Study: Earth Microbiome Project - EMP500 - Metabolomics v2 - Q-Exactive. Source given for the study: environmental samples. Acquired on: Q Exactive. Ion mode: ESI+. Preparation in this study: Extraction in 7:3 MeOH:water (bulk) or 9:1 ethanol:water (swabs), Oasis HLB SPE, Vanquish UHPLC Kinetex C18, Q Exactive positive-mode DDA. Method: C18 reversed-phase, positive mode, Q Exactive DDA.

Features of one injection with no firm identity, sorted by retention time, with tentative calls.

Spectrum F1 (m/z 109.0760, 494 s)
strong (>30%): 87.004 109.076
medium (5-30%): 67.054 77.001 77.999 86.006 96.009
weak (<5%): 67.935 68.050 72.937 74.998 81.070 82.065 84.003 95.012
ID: Ion C6H9N2+, likely [M+H]+ of C6H8N2; structure open.

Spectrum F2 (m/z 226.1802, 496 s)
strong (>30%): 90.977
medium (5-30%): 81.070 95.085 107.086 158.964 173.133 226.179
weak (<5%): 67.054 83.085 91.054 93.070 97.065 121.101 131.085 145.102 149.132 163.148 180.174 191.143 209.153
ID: Best ion formula, uncertain: C13H24NO2+. Much of the strong signal is not assigned to this ion.

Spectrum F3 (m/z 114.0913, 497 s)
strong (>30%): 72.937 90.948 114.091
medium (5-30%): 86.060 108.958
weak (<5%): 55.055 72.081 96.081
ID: Best ion formula, uncertain: C6H12NO+. Much of the strong signal is not assigned to this ion.

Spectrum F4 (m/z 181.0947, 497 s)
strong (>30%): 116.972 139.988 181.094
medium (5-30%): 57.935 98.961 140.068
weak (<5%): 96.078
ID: Best ion formula, uncertain: C7H14N2NaO2+. Much of the strong signal is not assigned to this ion.

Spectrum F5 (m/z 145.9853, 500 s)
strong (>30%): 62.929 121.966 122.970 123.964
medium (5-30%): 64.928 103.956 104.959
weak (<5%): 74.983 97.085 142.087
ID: Reads as inorganic or metal-containing ion.

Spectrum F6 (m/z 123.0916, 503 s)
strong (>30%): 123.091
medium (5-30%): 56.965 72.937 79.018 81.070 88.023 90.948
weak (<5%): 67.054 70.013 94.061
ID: Reads as inorganic or metal-containing ion. A better scan would help confirm this.

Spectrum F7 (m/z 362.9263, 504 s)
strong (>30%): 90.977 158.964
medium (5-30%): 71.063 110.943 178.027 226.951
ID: Likely salt cluster ion: C5H5O10Na6+.

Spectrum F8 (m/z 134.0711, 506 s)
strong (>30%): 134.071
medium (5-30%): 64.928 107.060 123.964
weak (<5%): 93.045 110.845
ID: The ion is C7H8N3+.

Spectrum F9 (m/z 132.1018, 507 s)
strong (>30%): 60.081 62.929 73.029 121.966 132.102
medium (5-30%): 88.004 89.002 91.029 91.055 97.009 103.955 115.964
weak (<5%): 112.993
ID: Ion C6H14NO2+, likely [M]+ of C6H14NO2; structure open.

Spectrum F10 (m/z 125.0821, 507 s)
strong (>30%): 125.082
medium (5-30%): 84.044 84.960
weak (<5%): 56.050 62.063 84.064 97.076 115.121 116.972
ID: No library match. No confident formula. Low-mass fragments fit 97.076 C5H9N2+, 84.044 C4H6NO+, 56.050 C3H6N+. Often a marker: 84.044 (glutamate or glutamine fragment); isomers are possible.

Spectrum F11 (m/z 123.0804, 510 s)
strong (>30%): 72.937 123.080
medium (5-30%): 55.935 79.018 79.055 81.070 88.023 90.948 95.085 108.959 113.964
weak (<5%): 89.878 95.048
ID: Ion C8H11O+, likely [M+H]+ of C8H10O; structure open.

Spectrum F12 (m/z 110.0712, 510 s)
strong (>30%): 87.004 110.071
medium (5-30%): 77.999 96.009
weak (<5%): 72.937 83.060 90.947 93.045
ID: Ion C5H8N3+, likely [M+H]+ of C5H7N3; structure open. Much of the strong signal is not assigned to this ion.

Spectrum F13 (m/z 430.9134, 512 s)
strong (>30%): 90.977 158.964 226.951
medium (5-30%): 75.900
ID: Likely salt cluster ion: C6H6O12Na7+.

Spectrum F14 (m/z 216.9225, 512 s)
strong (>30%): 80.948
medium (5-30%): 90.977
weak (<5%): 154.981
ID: Likely salt cluster ion: C2O2ClF3Na3+. A better scan would help confirm this.

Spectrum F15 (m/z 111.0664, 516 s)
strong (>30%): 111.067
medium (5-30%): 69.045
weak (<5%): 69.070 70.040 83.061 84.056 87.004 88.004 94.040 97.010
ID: The ion is C4H7N4+.

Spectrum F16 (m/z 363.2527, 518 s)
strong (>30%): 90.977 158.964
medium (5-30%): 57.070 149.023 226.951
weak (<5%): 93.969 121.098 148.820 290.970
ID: The ion is C20H36NaO4+. Much of the strong signal is not assigned to this ion.

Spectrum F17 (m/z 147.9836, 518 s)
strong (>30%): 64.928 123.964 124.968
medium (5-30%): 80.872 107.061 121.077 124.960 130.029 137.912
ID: Reads as inorganic or metal-containing ion.

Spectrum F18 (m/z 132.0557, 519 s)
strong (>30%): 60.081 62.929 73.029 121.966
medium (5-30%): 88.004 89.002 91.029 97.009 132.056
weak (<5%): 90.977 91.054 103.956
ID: Best ion formula, uncertain: C7H6N3+. This ion alone may not settle the call. Much of the strong signal is not assigned to this ion.

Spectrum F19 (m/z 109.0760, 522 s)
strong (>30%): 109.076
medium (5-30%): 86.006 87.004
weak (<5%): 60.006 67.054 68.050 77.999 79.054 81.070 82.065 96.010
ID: Ion C6H9N2+, likely [M+H]+ of C6H8N2; structure open.
